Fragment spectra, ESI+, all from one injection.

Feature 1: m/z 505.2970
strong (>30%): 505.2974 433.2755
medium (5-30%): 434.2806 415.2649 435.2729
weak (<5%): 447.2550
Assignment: Ion formula probably C23H46NaO10+. This ion alone may not settle the call. RT = 5.4 min

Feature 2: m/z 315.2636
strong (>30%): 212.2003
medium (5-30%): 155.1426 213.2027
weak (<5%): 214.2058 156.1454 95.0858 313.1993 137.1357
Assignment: [M+H]+ of C17H34N2O3; best candidate, uncertain: 2-[3-(decanoylamino)propyl-dimethylazaniumyl]acetate, CCCCCCCCCC(=O)NCCC[N+](C)(C)CC(=O)[O-]. RT = 5.5 min.
Annotated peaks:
- 155.1426: C10H19O+ (C7H16N2O2 lost)
- 212.2003: C13H26NO+ (C4H9NO2 lost)
Chance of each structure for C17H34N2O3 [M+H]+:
- 2-[3-(decanoylamino)propyl-dimethylazaniumyl]acetate, CCCCCCCCCC(=O)NCCC[N+](C)(C)CC(=O)[O-]: 0.54
- none of these: 0.46

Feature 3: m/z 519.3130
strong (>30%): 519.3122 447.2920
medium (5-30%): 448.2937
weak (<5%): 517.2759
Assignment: C24H48NaO10+; most likely C24H48O10 as [M+Na]+. No structure assigned. Class: Carboxylic acids and derivatives. A better scan would help confirm this. RT = 5.8 min.
Chance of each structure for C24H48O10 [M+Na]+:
- CC(O)COC(C)COC(C)COC(C)COC(C)COC(C)COC(C)COCCC(=O)O: 0.16
- CC(O)COC(C)COC(C)COC(C)COC(C)COC(C)COC(C)COC(C)C(=O)O (in silico): 0.03
- none of these: 0.81

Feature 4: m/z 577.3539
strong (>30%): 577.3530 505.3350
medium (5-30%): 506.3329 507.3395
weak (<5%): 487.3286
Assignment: C27H54NaO11+; most likely C27H54O11 as [M+Na]+. No structure assigned. A better scan would help confirm this. RT = 6.2 min.
Chance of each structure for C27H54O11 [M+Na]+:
- CCCCCCCCOCCOCCOCCOCCOCCOCCOCCOCCOCCC(=O)O: 0.46
- none of these: 0.54

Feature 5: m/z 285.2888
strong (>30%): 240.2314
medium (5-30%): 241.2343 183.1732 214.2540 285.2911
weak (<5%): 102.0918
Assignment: C17H37N2O+; most likely C17H36N2O as [M+H]+. No structure assigned. RT = 6.4 min.
Annotated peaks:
- 102.0918: C5H12NO+ (C12H25N lost)
- 183.1732: C12H23O+ (C5H14N2 lost)
- 214.2540: C14H32N+ (C3H5NO lost)
- 240.2314: C15H30NO+ (C2H7N lost)
- 285.2911: precursor
Chance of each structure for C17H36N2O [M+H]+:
- N-[3-(Dimethylamino)propyl]dodecanamide, CCCCCCCCCCCC(=O)NCCCN(C)C: 0.37
- N-[2-(dimethylamino)ethyl]tridecanamide, CCCCCCCCCCCCC(=O)NCCN(C)C: 0.11
- N-[3-(ethylamino)propyl]dodecanamide, CCCCCCCCCCCC(=O)NCCCNCC: 0.07
- none of these: 0.45

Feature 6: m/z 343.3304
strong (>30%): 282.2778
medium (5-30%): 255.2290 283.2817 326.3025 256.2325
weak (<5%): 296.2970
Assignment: C20H43N2O2+; most likely C20H42N2O2 as [M+H]+. No structure assigned. RT = 7.6 min.
Annotated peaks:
- 255.2290: C16H31O2+ (C4H12N2 lost)
- 282.2778: C18H36NO+ (C2H7NO lost)
- 296.2970: C19H38NO+ (CH5NO lost)
- 326.3025: C20H40NO2+ (NH3 lost)
Chance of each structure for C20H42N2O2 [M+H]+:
- N-[2-(2-hydroxyethylamino)ethyl]hexadecanamide, CCCCCCCCCCCCCCCC(=O)NCCNCCO: 0.30
- CCCCCCCCCCCCCCCC(=O)N(CCN)CCO (in silico): 0.09
- none of these: 0.61

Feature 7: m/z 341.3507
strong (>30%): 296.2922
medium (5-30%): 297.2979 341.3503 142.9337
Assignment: Ion formula probably C21H45N2O+. Class: Fatty Acyls. RT = 7.8 min.
Annotated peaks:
- 296.2922: C19H38NO+ (C2H7N lost)
- 341.3503: precursor
Chance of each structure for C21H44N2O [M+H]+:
- N-[3-(dimethylamino)propyl]hexadecanamide, CCCCCCCCCCCCCCCC(=O)NCCCN(C)C: 0.13
- N-[2-(dimethylamino)ethyl]heptadecanamide, CCCCCCCCCCCCCCCCC(=O)NCCN(C)C: 0.09
- N-[2-(dimethylamino)ethyl]-N-methylhexadecanamide, CCCCCCCCCCCCCCCC(=O)N(C)CCN(C)C: 0.03
- none of these: 0.75

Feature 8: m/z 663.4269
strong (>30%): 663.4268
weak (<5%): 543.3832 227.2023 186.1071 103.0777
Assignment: [M+Na]+ of C32H64O12; a weak lead is CCCCCCCCCCCC(=O)OCCOCCOCCOCCOCCOCCOCCOCCOCCOCCO or something close to it. A better scan would help confirm this. RT = 8.3 min.
Annotated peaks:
- 227.2023: C14H27O2+
- 663.4268: precursor
Chance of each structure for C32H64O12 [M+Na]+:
- CCCCCCCCCCCC(=O)OCCOCCOCCOCCOCCOCCOCCOCCOCCOCCO: 0.57
- none of these: 0.43

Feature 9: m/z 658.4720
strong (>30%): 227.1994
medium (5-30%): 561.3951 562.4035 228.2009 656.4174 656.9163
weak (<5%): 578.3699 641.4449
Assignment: Likely CCCCCCCCCCCC(=O)OCCOCCOCCOCCOCCOCCOCCOCCOCCOCCO or a close isomer (C32H64O12, [M+NH4]+). RT = 8.3 min.
Annotated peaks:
- 227.1994: C14H27O2+
- 561.3951: C30H57O9+ (C2H11NO3 lost)
- 641.4449: C32H65O12+ (NH3 lost)
Chance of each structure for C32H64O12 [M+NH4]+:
- CCCCCCCCCCCC(=O)OCCOCCOCCOCCOCCOCCOCCOCCOCCOCCO: 0.72
- none of these: 0.28

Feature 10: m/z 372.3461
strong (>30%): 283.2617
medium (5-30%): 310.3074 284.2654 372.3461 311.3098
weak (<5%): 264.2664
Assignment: C22H46NO3+; most likely C22H45NO3 as [M+H]+. No structure assigned. RT = 8.4 min.
Annotated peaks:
- 283.2617: C18H35O2+ (C4H11NO lost)
- 310.3074: C20H40NO+ (C2H6O2 lost)
- 372.3461: precursor
Chance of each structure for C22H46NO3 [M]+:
- 2-hexadecanoyloxyethyl-(2-hydroxyethyl)-dimethylazanium, CCCCCCCCCCCCCCCC(=O)OCC[N+](C)(C)CCO: 0.11
- none of these: 0.89

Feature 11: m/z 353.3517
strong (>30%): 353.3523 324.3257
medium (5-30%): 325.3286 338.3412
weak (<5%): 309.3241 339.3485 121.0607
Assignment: C22H45N2O+; most likely C22H44N2O as [M+H]+. No structure assigned. RT = 8.5 min.
Annotated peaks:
- 309.3241: C20H41N2+ (C2H4O lost)
- 324.3257: C21H42NO+ (CH3N lost)
- 353.3523: precursor
Chance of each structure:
- 2-(2-heptadecyl-4,5-dihydroimidazol-1-yl)ethanol, CCCCCCCCCCCCCCCCCC1=NCCN1CCO as [M+H]+: 0.43
- CCCCCCCCCCCCCCCC1=NCC[N+]1(CC)CCO as [M]+: 0.04
- none of these: 0.53

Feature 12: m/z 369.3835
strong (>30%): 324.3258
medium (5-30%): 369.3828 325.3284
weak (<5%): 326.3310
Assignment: Likely Stearamidopropyl dimethylamine, CCCCCCCCCCCCCCCCCC(=O)NCCCN(C)C or a close isomer (C23H48N2O, [M+H]+). Class: Fatty Acyls. RT = 8.6 min.
Annotated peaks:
- 324.3258: C21H42NO+ (C2H7N lost)
- 369.3828: precursor
Chance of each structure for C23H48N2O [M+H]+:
- Stearamidopropyl dimethylamine, CCCCCCCCCCCCCCCCCC(=O)NCCCN(C)C: 0.80
- none of these: 0.20

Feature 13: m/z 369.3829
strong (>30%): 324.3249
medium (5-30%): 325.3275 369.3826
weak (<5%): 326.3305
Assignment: Likely Stearamidopropyl dimethylamine, CCCCCCCCCCCCCCCCCC(=O)NCCCN(C)C or a close isomer (C23H48N2O, [M+H]+). Class: Fatty Acyls. RT = 8.6 min.
Annotated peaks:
- 324.3249: C21H42NO+ (C2H7N lost)
- 369.3826: precursor
Chance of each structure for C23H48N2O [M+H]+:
- Stearamidopropyl dimethylamine, CCCCCCCCCCCCCCCCCC(=O)NCCCN(C)C: 0.80
- none of these: 0.20

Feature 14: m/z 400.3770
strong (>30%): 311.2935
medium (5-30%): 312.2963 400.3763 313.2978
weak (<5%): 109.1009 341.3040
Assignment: [M]+ of C24H50NO3; a weak lead is 2-hydroxyethyl-dimethyl-(2-octadecanoyloxyethyl)azanium, CCCCCCCCCCCCCCCCCC(=O)OCC[N+](C)(C)CCO or something close to it. RT = 9.1 min.
Annotated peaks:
- 109.1009: C8H13+
- 311.2935: C20H39O2+ (C4H11NO lost)
- 400.3763: precursor
Chance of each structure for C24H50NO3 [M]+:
- 2-hydroxyethyl-dimethyl-(2-octadecanoyloxyethyl)azanium, CCCCCCCCCCCCCCCCCC(=O)OCC[N+](C)(C)CCO: 0.59
- none of these: 0.41

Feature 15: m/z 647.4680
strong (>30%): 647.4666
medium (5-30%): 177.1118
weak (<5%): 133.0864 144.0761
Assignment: C33H68NaO10+; most likely C33H68O10 as [M+Na]+. No structure assigned. A better scan would help confirm this. RT = 9.9 min.
Annotated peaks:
- 133.0864: C6H13O3+
- 177.1118: C8H17O4+
- 647.4666: precursor
Chance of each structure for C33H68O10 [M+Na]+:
- CCCCCCCCCCCCCCCOCCOCCOCCOCCOCCOCCOCCOCCOCCO: 0.17
- CCCCCCCCCCCCOCC(C)OCC(C)OCC(C)OCCOCCOCCOCCOCCOCCO: 0.07
- CCCCCCCCCCCCCOCCOCCOCCOCCOCCOCCOCCOCCOCCOCC: 0.06
- none of these: 0.70

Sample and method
Organism listed for the study: Homo sapiens
Instrument: maXis
Material: child mattress dust
Health: no asthma
Title: Mattress Dust
Repository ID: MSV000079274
